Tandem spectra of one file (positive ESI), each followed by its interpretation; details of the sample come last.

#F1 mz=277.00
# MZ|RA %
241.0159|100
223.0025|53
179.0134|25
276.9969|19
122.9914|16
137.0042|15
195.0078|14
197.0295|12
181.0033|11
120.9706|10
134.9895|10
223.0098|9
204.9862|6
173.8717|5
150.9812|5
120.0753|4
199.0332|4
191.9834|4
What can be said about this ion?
Reads as inorganic or metal-containing ion. This scan alone may not settle the call. Retention 338 s.

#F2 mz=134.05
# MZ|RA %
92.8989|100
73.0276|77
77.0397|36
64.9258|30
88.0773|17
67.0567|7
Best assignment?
Reads as inorganic or metal-containing ion. This scan alone may not settle the call. Retention 340 s.

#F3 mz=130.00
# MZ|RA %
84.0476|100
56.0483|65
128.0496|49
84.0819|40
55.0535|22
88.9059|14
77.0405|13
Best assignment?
Reads as inorganic or metal-containing ion. This scan alone may not settle the call. Retention 336 s.

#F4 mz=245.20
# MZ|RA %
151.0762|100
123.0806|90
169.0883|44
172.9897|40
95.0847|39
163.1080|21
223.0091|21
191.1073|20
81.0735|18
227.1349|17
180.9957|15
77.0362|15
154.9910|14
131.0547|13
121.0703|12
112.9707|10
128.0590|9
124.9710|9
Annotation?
Reads as inorganic or metal-containing ion. This scan alone may not settle the call. Retention 339 s.

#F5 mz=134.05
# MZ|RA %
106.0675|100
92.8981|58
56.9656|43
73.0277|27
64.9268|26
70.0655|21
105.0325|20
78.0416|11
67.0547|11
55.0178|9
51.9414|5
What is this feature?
Reads as inorganic or metal-containing ion. This scan alone may not settle the call. Retention 337 s.

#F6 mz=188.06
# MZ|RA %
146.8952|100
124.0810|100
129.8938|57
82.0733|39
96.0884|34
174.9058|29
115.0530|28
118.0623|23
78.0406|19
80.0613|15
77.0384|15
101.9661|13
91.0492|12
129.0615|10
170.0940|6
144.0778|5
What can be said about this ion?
Reads as inorganic or metal-containing ion. This scan alone may not settle the call. Retention 340 s.

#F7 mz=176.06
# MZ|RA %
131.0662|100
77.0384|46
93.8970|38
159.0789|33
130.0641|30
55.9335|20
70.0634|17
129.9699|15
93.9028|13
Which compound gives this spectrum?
Reads as inorganic or metal-containing ion. This scan alone may not settle the call. Retention 340 s.

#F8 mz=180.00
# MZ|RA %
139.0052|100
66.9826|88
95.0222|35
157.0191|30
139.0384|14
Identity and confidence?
Reads as inorganic or metal-containing ion. This scan alone may not settle the call. Retention 336 s.

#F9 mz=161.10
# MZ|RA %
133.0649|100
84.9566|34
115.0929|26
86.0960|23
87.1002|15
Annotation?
Reads as inorganic or metal-containing ion. This scan alone may not settle the call. Retention 338 s.

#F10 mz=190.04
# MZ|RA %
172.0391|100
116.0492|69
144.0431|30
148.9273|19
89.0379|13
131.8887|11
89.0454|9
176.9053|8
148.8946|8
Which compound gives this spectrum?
Reads as inorganic or metal-containing ion. This scan alone may not settle the call. Retention 340 s.

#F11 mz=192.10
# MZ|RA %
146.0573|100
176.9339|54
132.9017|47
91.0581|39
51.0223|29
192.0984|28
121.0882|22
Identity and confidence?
Reads as inorganic or metal-containing ion. This scan alone may not settle the call. Retention 338 s.

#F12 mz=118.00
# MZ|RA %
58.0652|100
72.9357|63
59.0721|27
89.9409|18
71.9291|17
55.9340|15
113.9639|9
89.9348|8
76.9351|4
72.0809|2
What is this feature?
Reads as inorganic or metal-containing ion. Retention 338 s.

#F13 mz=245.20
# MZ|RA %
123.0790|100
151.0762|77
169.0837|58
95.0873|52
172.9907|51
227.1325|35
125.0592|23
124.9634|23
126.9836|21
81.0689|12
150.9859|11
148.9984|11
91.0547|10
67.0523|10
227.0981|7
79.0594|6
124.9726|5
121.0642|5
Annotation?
Reads as inorganic or metal-containing ion. This scan alone may not settle the call. Retention 336 s.

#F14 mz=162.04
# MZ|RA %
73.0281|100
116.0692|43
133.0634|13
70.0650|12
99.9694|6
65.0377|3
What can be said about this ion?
By mass alone: 73.0281 C3H5O2+. Formula: undetermined. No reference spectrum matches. Retention 340 s.

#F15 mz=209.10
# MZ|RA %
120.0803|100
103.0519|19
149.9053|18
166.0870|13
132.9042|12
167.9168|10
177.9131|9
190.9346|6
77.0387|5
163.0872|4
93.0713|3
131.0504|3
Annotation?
Reads as inorganic or metal-containing ion. This scan alone may not settle the call. Retention 339 s.

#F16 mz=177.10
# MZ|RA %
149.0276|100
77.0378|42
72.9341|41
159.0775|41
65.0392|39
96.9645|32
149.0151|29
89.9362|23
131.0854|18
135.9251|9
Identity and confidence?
Reads as inorganic or metal-containing ion. This scan alone may not settle the call. Retention 338 s.

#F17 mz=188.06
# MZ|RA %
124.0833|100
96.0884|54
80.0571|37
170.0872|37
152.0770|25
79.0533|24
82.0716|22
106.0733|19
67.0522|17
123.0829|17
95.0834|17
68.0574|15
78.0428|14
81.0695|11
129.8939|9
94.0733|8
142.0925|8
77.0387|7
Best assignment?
Reads as inorganic or metal-containing ion. This scan alone may not settle the call. Retention 337 s.

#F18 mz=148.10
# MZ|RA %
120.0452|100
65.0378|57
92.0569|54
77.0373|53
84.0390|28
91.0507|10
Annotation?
Reads as inorganic or metal-containing ion. This scan alone may not settle the call. Retention 338 s.

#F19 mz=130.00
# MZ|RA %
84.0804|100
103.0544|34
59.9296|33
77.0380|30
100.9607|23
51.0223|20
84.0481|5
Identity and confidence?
Reads as inorganic or metal-containing ion. This scan alone may not settle the call. Retention 339 s.

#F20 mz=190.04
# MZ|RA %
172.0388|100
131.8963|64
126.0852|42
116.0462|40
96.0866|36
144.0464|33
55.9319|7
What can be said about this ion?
Reads as inorganic or metal-containing ion. This scan alone may not settle the call. Retention 337 s.

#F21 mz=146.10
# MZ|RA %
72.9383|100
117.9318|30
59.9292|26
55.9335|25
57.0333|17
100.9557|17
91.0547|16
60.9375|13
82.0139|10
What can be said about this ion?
Reads as inorganic or metal-containing ion. Retention 338 s.

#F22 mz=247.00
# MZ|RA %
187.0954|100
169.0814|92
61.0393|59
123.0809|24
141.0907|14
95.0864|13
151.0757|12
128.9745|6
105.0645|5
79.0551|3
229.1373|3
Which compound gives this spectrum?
Reads as inorganic or metal-containing ion. This scan alone may not settle the call. Retention 336 s.

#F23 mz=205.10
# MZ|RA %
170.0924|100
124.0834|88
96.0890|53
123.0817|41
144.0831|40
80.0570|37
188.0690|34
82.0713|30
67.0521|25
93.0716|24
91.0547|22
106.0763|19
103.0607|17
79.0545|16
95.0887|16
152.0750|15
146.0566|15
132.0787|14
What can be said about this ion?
Reads as inorganic or metal-containing ion. This scan alone may not settle the call. Retention 338 s.

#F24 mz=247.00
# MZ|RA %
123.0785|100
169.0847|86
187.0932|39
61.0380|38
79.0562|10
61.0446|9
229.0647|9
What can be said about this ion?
Reads as inorganic or metal-containing ion. This scan alone may not settle the call. Retention 339 s.

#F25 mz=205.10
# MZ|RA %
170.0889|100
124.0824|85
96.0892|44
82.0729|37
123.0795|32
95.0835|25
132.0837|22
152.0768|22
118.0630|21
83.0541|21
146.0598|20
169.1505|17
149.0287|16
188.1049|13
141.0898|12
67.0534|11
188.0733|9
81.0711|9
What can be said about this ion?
Reads as inorganic or metal-containing ion. This scan alone may not settle the call. Retention 336 s.

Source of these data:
Source: Mus musculus
MS platform: ABI Sciex 5600 TripleTOF
Preparation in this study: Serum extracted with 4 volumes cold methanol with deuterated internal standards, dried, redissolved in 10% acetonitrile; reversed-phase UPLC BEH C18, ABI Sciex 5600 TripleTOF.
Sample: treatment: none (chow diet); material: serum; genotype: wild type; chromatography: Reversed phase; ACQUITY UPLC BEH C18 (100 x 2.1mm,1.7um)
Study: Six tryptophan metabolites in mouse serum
